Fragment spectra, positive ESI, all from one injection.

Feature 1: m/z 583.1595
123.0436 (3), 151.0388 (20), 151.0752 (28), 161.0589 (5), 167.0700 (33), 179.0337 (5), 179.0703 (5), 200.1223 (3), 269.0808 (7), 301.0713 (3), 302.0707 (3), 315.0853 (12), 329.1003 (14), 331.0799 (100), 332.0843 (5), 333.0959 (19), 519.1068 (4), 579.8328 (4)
Ion formula probably C33H27O10+. A better scan would help confirm this. Confidence 0.68. Retention 10.3 min.
Assigned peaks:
  m/z 151.0388 C8H7O3+
  m/z 151.0752 C9H11O2+
  m/z 161.0589 C10H9O2+
  m/z 167.0700 C9H11O3+
  m/z 179.0337 C9H7O4+
  m/z 179.0703 C10H11O3+
  m/z 269.0808 C16H13O4+
  m/z 315.0853 C17H15O6+
  m/z 329.1003 C18H17O6+
  m/z 331.0799 C17H15O7+
  m/z 333.0959 C17H17O7+
Chance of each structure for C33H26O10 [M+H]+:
  0.11 Santalin A, COc1cc(O)ccc1-c1c(Cc2ccc(O)c(O)c2)c2oc3cc(O)c(O)cc3cc2c2c(OC)c(=O)c(OC)cc12
  0.06 COc1ccc(Cc2c(-c3ccc(O)cc3O)c3cc(O)c(O)c(OC)c3c3cc4cc(O)c(=O)cc-4oc23)c(OC)c1 (in silico)
  0.83 not listed

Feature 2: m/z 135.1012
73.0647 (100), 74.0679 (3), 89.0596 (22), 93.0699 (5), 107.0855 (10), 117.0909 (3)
Likely 2-(2-Ethoxyethoxy)ethanol, CCOCCOCCO (C6H14O3, [M+H]+). Confidence 0.80. Retention 9.9 min.
Assigned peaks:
  m/z 73.0647 C4H9O+ (*CCOCC)
  m/z 89.0596 C4H9O2+ (C2H6O lost)
Chance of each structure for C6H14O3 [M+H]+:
  0.80 2-(2-Ethoxyethoxy)ethanol, CCOCCOCCO
  0.20 not listed

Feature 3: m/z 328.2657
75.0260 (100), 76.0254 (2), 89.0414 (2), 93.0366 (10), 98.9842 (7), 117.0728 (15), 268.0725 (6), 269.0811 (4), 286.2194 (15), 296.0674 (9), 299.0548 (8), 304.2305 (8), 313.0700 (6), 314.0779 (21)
Ion formula probably C19H38NOS+. A better scan would help confirm this. Confidence 0.73. Retention 10.4 min.
Assigned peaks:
  m/z 75.0260 C3H7S+
  m/z 93.0366 C3H9OS+
  m/z 117.0728 C6H13S+
  m/z 286.2194 C16H32NOS+ (C3H6 lost)

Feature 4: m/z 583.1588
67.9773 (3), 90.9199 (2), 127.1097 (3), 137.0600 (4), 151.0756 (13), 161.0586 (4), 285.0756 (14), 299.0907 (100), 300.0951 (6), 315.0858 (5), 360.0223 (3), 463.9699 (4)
Ion formula probably C33H27O10+. Confidence 0.66. Retention 10.0 min.
Assigned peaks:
  m/z 151.0756 C9H11O2+
  m/z 161.0586 C10H9O2+
  m/z 285.0756 C16H13O5+
  m/z 299.0907 C17H15O5+
  m/z 315.0858 C17H15O6+

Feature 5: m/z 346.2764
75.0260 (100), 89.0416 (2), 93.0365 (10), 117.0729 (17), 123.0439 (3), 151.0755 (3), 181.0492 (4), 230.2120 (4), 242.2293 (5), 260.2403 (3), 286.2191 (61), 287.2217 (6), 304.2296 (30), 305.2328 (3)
Ion formula probably C19H40NO2S+. This ion alone may not settle the call. Confidence 0.69. Retention 10.2 min.
Assigned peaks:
  m/z 75.0260 C3H7S+
  m/z 93.0365 C3H9OS+
  m/z 117.0729 C6H13S+
  m/z 286.2191 C16H32NOS+ (C3H8O lost)
  m/z 304.2296 C16H34NO2S+ (C3H6 lost)

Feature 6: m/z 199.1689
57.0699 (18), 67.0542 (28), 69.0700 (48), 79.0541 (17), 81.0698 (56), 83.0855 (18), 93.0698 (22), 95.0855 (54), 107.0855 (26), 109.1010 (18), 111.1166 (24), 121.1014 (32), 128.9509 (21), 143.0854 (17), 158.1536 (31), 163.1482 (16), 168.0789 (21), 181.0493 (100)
Likely formula C12H22O2 ([M+H]+, ion C12H23O2+). Confidence 0.94. Retention 9.9 min.
Assigned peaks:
  m/z 57.0699 C4H9+ (C8H14O2 lost)
  m/z 67.0542 C5H7+ (C7H16O2 lost)
  m/z 69.0700 C5H9+ (C7H14O2 lost)
  m/z 79.0541 C6H7+ (C6H16O2 lost)
  m/z 81.0698 C6H9+ (C6H14O2 lost)
  m/z 83.0855 C6H11+ (C6H12O2 lost)
  m/z 93.0698 C7H9+ (C5H14O2 lost)
  m/z 95.0855 C7H11+ (C5H12O2 lost)
  m/z 107.0855 C8H11+ (C4H12O2 lost)
  m/z 109.1010 C8H13+ (C4H10O2 lost)
  m/z 111.1166 C8H15+ (C4H8O2 lost)
  m/z 121.1014 C9H13+ (C3H10O2 lost)
  m/z 163.1482 C12H19+ (2 H2O lost)

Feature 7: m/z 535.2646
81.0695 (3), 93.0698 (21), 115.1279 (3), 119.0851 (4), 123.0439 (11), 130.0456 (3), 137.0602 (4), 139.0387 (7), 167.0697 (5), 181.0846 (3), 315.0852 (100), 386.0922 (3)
Low-mass fragments fit 139.0387 C7H7O3+, 123.0439 C7H7O2+, 93.0698 C7H9+. Tentative formulas, best first: C27H39N2O9+ (score 0.43, explains 80%). Retention 10.2 min.

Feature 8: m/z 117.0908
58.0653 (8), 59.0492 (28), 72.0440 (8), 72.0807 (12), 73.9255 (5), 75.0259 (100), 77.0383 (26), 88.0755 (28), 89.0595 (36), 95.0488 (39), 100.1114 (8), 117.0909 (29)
Ion formula probably C6H13O2+. Much of the strong signal is not assigned to this ion. Retention 10.2 min.

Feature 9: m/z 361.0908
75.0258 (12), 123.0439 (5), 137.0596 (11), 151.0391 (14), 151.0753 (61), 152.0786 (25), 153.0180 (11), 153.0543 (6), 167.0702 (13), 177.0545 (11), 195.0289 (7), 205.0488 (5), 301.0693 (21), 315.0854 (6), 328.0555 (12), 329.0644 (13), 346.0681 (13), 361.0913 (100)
Ion formula probably C18H17O8+. Confidence 0.87. Retention 10.0 min.
Assigned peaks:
  m/z 123.0439 C7H7O2+
  m/z 137.0596 C8H9O2+
  m/z 151.0391 C8H7O3+
  m/z 151.0753 C9H11O2+
  m/z 153.0180 C7H5O4+
  m/z 153.0543 C8H9O3+
  m/z 167.0702 C9H11O3+ (C9H6O5 lost)
  m/z 177.0545 C10H9O3+ (C8H8O5 lost)
  m/z 195.0289 C9H7O5+ (C9H10O3 lost)
  m/z 205.0488 C11H9O4+ (C7H8O4 lost)
  m/z 301.0693 C16H13O6+ (C2H4O2 lost)
  m/z 315.0854 C17H15O6+ (CH2O2 lost)
  m/z 329.0644 C17H13O7+ (CH4O lost)
  m/z 346.0681 C17H14O8+•
  m/z 361.0913 C18H17O8+ precursor
Chance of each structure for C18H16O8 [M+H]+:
  0.10 Eupatin, COc1ccc(-c2oc3cc(OC)c(OC)c(O)c3c(=O)c2O)cc1O
  0.06 Oxyayanin B, COc1ccc(-c2oc3cc(OC)c(O)c(O)c3c(=O)c2OC)cc1O
  0.06 3,5,7-trimethoxy-2-(3,4,5-trihydroxyphenyl)chromen-4-one, COc1cc(OC)c2c(=O)c(OC)c(-c3cc(O)c(O)c(O)c3)oc2c1
  0.78 not listed

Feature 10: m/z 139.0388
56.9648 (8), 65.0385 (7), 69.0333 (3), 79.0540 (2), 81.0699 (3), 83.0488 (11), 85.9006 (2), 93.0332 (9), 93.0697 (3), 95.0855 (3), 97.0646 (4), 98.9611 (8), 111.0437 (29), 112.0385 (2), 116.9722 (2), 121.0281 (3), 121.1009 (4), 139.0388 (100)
Tentatively 3,4-Dihydroxybenzaldehyde, O=Cc1ccc(O)c(O)c1 (C7H6O3, [M+H]+). Confidence 0.59. Retention 9.9 min.
Assigned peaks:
  m/z 65.0385 C5H5+ (C2H2O3 lost)
  m/z 69.0333 C4H5O+ (C3H2O2 lost)
  m/z 83.0488 C5H7O+ (C2O2 lost)
  m/z 93.0332 C6H5O+ (CH2O2 lost)
  m/z 111.0437 C6H7O2+ (CO lost)
  m/z 121.0281 C7H5O2+ (H2O lost)
  m/z 139.0388 C7H7O3+ precursor
Chance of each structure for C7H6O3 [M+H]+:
  0.59 3,4-Dihydroxybenzaldehyde, O=Cc1ccc(O)c(O)c1
  0.06 2,3-Dihydroxybenzaldehyde, O=Cc1cccc(O)c1O
  0.04 2,5-Dihydroxybenzaldehyde, O=Cc1cc(O)ccc1O
  0.31 not listed

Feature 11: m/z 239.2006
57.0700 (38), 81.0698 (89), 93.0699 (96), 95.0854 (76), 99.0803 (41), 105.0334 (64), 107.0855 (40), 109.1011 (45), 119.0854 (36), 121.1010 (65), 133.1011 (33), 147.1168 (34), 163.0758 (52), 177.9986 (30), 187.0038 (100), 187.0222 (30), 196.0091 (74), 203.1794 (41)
Likely formula C15H26O2 ([M+H]+, ion C15H27O2+). Confidence 0.92. Retention 10.3 min.
Assigned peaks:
  m/z 57.0700 C4H9+ (C11H18O2 lost)
  m/z 81.0698 C6H9+ (C9H18O2 lost)
  m/z 93.0699 C7H9+ (C8H18O2 lost)
  m/z 95.0854 C7H11+ (C8H16O2 lost)
  m/z 99.0803 C6H11O+ (C9H16O lost)
  m/z 107.0855 C8H11+ (C7H16O2 lost)
  m/z 109.1011 C8H13+ (C7H14O2 lost)
  m/z 119.0854 C9H11+ (C6H16O2 lost)
  m/z 121.1010 C9H13+ (C6H14O2 lost)
  m/z 203.1794 C15H23+ (2 H2O lost)

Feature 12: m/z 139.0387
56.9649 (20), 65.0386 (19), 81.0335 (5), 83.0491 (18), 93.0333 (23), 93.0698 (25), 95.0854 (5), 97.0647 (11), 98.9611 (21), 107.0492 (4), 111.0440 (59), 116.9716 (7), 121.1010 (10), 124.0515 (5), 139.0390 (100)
Tentatively 3,4-Dihydroxybenzaldehyde, O=Cc1ccc(O)c(O)c1 or a related isomer (C7H6O3, [M+H]+). Confidence 0.59. Retention 10.1 min.
Assigned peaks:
  m/z 65.0386 C5H5+ (C2H2O3 lost)
  m/z 81.0335 C5H5O+ (C2H2O2 lost)
  m/z 83.0491 C5H7O+ (C2O2 lost)
  m/z 93.0333 C6H5O+ (CH2O2 lost)
  m/z 111.0440 C6H7O2+ (CO lost)
  m/z 139.0390 C7H7O3+ precursor
Chance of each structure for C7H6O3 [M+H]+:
  0.29 3,4-Dihydroxybenzaldehyde, O=Cc1ccc(O)c(O)c1
  0.06 2,3-Dihydroxybenzaldehyde, O=Cc1cccc(O)c1O
  0.04 2,5-Dihydroxybenzaldehyde, O=Cc1cc(O)ccc1O
  0.61 not listed

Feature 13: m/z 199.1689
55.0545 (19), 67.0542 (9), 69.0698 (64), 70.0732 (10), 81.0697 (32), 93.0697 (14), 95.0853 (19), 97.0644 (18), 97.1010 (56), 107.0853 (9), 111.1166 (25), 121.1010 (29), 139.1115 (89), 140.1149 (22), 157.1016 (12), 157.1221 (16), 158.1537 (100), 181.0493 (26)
Likely formula C12H22O2 ([M+H]+, ion C12H23O2+). Confidence 0.92. Retention 10.3 min.
Assigned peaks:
  m/z 55.0545 C4H7+ (C8H16O2 lost)
  m/z 67.0542 C5H7+ (C7H16O2 lost)
  m/z 69.0698 C5H9+ (C7H14O2 lost)
  m/z 81.0697 C6H9+ (C6H14O2 lost)
  m/z 93.0697 C7H9+ (C5H14O2 lost)
  m/z 95.0853 C7H11+ (C5H12O2 lost)
  m/z 97.0644 C6H9O+ (C6H14O lost)
  m/z 97.1010 C7H13+ (C5H10O2 lost)
  m/z 107.0853 C8H11+ (C4H12O2 lost)
  m/z 111.1166 C8H15+ (C4H8O2 lost)
  m/z 121.1010 C9H13+ (C3H10O2 lost)
  m/z 139.1115 C9H15O+ (C3H8O lost)
  m/z 157.1221 C9H17O2+ (C3H6 lost)

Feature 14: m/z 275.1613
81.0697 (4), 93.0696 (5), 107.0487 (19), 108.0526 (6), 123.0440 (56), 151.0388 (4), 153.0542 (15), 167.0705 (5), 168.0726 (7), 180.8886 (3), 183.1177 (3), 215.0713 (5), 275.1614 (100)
Ion formula probably C15H24NaO3+. Confidence 0.64. Retention 10.1 min.
Assigned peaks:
  m/z 81.0697 C6H9+ (C9H15NaO3 lost)
  m/z 93.0696 C7H9+ (C8H15NaO3 lost)
  m/z 107.0487 C7H7O+ (C8H17NaO2 lost)
  m/z 123.0440 C7H7O2+ (C8H17NaO lost)
  m/z 153.0542 C8H9O3+ (C7H15Na lost)
  m/z 167.0705 C9H11O3+ (C6H13Na lost)
  m/z 275.1614 C15H24NaO3+ precursor

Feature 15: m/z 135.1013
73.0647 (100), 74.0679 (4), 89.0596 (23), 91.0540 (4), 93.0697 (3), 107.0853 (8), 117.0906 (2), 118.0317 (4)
Likely 2-(2-Ethoxyethoxy)ethanol, CCOCCOCCO (C6H14O3, [M+H]+). Confidence 0.80. Retention 10.2 min.
Assigned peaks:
  m/z 73.0647 C4H9O+ (*CCOCC)
  m/z 89.0596 C4H9O2+ (C2H6O lost)
Chance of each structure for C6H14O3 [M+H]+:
  0.80 2-(2-Ethoxyethoxy)ethanol, CCOCCOCCO
  0.20 not listed

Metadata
Listed for the study as a whole: Aspergillaceae sp., Meruliaceae sp.
Mass spectrometer: Q Exactive Plus
Study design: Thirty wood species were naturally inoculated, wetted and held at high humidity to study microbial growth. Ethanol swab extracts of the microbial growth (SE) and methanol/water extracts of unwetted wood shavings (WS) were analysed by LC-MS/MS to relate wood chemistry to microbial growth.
Extract: 50/50 methanol/water
Material: unwetted wood shavings
Study: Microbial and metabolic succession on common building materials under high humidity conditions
Keywords: metabolomics, built environment, wood
